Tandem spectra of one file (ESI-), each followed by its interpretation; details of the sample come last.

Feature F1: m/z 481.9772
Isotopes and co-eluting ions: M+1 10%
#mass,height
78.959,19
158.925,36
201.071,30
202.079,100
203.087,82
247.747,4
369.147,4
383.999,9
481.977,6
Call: The ion is C9H15N3O14P3-. Much of the strong signal is not assigned to this ion. RT 8.0 min. Energy setting: 40.

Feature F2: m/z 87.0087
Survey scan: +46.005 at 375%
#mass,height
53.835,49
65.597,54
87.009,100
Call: Best ion formula, uncertain: C3H3O3-. This ion alone may not settle the call. RT 8.0 min. Energy setting: 20.

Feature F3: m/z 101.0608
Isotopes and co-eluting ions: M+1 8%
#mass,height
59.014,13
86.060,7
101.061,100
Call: Likely formula C5H10O2 ([M-H]-, ion C5H9O2-). A better scan would help confirm this. Confidence 0.71. RT 8.0 min. Energy setting: 50.
Peak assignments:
101.061 = C5H9O2- (precursor)
59.014 = C2H3O2- (loss of C3H6)

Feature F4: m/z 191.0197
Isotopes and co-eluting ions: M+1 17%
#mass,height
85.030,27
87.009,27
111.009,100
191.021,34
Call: Tentatively Citric acid, O=C(O)CC(O)(CC(=O)O)C(=O)O or a related isomer (C6H8O7, [M-H]-). Likely class: Carboxylic acids and derivatives. Confidence 0.64. RT 8.0 min. Energy setting: 30.
Ranked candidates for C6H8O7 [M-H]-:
Citric acid, O=C(O)CC(O)(CC(=O)O)C(=O)O: 43%
none of these: 57%
Peak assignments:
191.021 = C6H7O7- (precursor)
111.009 = C5H3O3- (loss of CH4O4)
87.009 = C3H3O3-
85.030 = C4H5O2-

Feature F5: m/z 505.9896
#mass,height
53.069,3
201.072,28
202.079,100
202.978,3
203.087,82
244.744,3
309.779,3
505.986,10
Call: Probably not a sample metabolite as such: copper adduct ion, CuC13H18N3O12Cl-. Confidence 0.57. RT 8.0 min. Energy setting: 10.

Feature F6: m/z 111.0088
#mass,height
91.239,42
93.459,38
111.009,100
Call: The ion is C5H3O3-. A better scan would help confirm this. The spectrum may be mixed. RT 8.0 min. Energy setting: 30.

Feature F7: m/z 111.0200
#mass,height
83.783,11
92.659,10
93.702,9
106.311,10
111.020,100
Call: Best ion formula, uncertain: C4H3N2O2-. This ion alone may not settle the call. RT 8.2 min. Energy setting: 30.

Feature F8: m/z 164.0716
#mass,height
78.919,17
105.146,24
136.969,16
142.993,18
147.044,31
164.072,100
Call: Best ion formula, uncertain: C9H10NO2-. The spectrum may be mixed. RT 8.3 min. Energy setting: 10.

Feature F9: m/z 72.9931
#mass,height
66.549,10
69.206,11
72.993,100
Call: The ion is C2HO3-. This ion alone may not settle the call. The spectrum may be mixed. RT 8.3 min. Energy setting: 30.

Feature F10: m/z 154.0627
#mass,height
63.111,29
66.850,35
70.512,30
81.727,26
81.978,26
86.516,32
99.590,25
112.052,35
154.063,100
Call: Best ion formula, uncertain: C6H8N3O2-. A better scan would help confirm this. Much of the strong signal is not assigned to this ion. RT 8.3 min. Energy setting: 30.

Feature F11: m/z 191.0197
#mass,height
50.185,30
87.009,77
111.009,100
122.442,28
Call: [M-H]- of C6H8O7, probably Citric acid, O=C(O)CC(O)(CC(=O)O)C(=O)O. Confidence 0.87. RT 8.3 min. Energy setting: 30.
Ranked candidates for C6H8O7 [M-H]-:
Citric acid, O=C(O)CC(O)(CC(=O)O)C(=O)O: 87%
none of these: 13%
Peak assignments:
111.009 = C5H3O3- (loss of CH4O4)
87.009 = C3H3O3-

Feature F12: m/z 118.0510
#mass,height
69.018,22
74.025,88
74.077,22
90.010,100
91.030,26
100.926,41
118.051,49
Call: The ion is C4H8NO3-. The spectrum may be mixed. RT 8.3 min. Energy setting: 25.

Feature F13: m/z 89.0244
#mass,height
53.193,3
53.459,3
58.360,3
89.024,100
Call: Best ion formula, uncertain: C3H5O3-. A better scan would help confirm this. RT 8.3 min. Energy setting: 30.

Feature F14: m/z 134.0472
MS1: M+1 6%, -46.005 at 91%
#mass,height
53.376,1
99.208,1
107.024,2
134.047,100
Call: The ion is C5H4N5-. A better scan would help confirm this. RT 8.4 min. Energy setting: 10.

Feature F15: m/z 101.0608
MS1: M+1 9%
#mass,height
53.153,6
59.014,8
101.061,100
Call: Likely formula C5H10O2 ([M-H]-, ion C5H9O2-). A better scan would help confirm this. Confidence 0.73. RT 8.4 min. Energy setting: 50.
Ranked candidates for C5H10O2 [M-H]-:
Methyl isobutyrate, COC(=O)C(C)C: 10%
none of these: 90%
Peak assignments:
101.061 = C5H9O2- (precursor)
59.014 = C2H3O2- (loss of C3H6)

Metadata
Instrument: Thermo Orbitrap Exploris 120
Sample: run type: pooled QC; material: Tumor cells; chromatography: HILIC; Atlantis Premier BEH Z-HILIC Column (2.1 × 100 mm, 1.7 μm)
Title: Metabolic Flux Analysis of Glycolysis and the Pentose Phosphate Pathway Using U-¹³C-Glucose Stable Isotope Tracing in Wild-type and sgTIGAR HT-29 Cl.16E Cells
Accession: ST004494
